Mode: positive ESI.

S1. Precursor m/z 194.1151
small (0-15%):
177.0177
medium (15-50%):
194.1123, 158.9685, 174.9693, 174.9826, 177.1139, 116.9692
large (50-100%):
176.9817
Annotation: Likely inorganic or metal-containing ion. A better scan would help confirm this. It comes off at 4.8 min.

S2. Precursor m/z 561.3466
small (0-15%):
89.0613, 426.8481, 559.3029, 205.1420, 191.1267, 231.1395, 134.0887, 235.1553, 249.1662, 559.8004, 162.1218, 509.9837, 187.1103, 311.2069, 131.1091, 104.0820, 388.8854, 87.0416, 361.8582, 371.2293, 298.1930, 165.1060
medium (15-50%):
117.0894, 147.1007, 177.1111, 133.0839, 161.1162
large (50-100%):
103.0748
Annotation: Likely formula C25H52O13 ([M+H]+, ion C25H53O13+). Class: Organooxygen compounds. It comes off at 4.9 min.
Annotated peaks: 89.0613 C4H9O2+; 103.0748 C5H11O2+; 117.0894 C6H13O2+; 147.1007 C7H15O3+; 161.1162 C8H17O3+; 177.1111 C8H17O4+; 187.1103 C13H15O+; 191.1267 C9H19O4+; 205.1420 C10H21O4+; 231.1395 C15H19O2+; 235.1553 C11H23O5+; 249.1662 C19H21+; 311.2069 C14H31O7+; 371.2293 C16H35O9+ (C9H18O4 lost)
Ranked candidates for C25H52O13 [M+H]+: COCCOCCOCCOCCOCCOCCOCCOCCOCCOCCOCCOCCO, p=0.44; none of these, p=0.56

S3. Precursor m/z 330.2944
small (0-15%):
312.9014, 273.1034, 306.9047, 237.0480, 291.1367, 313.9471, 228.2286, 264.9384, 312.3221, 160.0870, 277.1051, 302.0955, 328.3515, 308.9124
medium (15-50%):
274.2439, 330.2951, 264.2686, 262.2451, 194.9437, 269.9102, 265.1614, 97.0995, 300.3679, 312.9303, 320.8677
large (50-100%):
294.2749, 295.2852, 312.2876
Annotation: Losses from the precursor: 2 H2O to 294.2749. Fragments with one fitting formula: 97.0995 C7H13+. It comes off at 5.1 min.

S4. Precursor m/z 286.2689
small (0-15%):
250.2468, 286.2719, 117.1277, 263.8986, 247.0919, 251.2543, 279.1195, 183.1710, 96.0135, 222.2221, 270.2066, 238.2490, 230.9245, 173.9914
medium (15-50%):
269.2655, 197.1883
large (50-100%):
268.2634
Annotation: Losses from the precursor: 2 H2O to 250.2468. It comes off at 5.2 min.

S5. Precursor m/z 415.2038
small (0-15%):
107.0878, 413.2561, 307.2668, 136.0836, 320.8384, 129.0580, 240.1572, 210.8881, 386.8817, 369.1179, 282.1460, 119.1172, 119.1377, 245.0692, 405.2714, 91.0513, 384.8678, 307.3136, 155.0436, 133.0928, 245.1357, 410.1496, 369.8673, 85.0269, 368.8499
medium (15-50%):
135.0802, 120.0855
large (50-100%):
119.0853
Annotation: Formula candidates: C23H31N2O3S+ (56% of fragment height). It comes off at 5.2 min.

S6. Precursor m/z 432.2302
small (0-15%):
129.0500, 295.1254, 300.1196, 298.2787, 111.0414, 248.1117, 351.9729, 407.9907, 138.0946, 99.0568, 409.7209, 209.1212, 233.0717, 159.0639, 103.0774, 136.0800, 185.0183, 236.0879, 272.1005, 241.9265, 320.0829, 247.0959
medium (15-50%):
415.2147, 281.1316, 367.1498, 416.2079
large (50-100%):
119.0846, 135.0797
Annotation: Fragments with one fitting formula: 99.0568 C4H7N2O+. It comes off at 5.2 min.

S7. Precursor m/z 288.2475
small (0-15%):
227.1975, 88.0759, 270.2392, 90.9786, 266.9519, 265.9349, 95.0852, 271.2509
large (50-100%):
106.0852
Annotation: Fragments with one fitting formula: 88.0759 C4H10NO+. It comes off at 5.2 min.

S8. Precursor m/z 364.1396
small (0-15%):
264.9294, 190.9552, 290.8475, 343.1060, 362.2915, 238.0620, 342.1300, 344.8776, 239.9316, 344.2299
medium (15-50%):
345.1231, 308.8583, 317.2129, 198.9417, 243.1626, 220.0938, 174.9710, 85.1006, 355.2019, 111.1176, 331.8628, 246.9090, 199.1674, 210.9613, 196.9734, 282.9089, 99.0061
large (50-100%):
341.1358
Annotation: Fragments with one fitting formula: 111.1176 C8H15+, 85.1006 C6H13+. It comes off at 5.4 min.

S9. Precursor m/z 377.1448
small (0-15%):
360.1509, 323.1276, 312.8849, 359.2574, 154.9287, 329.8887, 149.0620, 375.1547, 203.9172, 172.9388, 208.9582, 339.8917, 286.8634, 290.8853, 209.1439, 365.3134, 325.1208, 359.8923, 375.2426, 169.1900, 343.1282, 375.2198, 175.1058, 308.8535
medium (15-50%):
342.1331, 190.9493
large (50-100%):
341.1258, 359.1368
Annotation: Losses from the precursor: H2O to 359.1368, 2 H2O to 341.1258. It comes off at 5.5 min.

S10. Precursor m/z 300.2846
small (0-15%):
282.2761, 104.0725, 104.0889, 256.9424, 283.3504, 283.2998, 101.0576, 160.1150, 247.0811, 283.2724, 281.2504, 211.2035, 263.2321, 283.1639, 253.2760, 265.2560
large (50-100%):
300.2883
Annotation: Losses from the precursor: H2O to 282.2761. It comes off at 5.5 min.

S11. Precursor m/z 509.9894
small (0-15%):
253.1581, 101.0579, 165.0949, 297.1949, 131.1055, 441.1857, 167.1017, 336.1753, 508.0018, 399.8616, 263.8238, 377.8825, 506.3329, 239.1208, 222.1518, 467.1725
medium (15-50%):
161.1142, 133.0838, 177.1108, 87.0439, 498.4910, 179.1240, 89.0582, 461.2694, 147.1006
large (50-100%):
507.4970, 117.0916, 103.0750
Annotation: Fragments with one fitting formula: 89.0582 C4H9O2+, 87.0439 C4H7O2+. It comes off at 5.6 min.

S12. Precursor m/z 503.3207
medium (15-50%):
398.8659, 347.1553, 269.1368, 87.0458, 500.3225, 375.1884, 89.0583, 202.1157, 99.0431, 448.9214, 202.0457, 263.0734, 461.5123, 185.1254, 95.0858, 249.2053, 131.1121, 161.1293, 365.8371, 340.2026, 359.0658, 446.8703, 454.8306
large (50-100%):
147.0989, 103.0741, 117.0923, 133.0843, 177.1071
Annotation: Tentative composition C24H48NaO9+. Another ion of the same compound would help confirm this. It comes off at 5.6 min.
Annotated peaks: 87.0458 C4H7O2+; 89.0583 C4H9O2+; 95.0858 C7H11+; 103.0741 C5H11O2+; 117.0923 C6H13O2+; 133.0843 C6H13O3+; 249.2053 C13H29O4+

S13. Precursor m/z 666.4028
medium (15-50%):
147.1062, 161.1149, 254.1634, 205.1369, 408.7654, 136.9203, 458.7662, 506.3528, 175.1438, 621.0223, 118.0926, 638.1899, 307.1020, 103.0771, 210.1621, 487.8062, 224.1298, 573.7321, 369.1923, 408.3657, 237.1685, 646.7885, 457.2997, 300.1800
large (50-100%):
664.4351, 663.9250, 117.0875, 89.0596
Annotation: Fragments with one fitting formula: 103.0771 C5H11O2+, 89.0596 C4H9O2+. It comes off at 5.7 min.

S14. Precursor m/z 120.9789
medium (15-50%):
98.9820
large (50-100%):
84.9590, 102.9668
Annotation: Likely inorganic or metal-containing ion. A better scan would help confirm this. It comes off at 5.8 min.

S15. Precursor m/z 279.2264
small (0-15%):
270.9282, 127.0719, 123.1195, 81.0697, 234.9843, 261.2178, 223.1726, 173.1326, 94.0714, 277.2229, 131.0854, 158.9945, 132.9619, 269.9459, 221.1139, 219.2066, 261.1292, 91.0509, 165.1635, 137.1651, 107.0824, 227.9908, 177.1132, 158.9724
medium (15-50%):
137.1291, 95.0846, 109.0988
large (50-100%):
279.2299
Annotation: Losses from the precursor: H2O to 261.2178, C2H4O2 to 219.2066. It comes off at 5.9 min.

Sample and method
Source: Homo sapiens
Acquired on: maXis
This injection: material: facial skin swab; clinical group: healthy; method: C18 reverse phase, ESI positive, maXis; extract: ethanol-water 1:1
Data set: Shiseido skin samples
Accession: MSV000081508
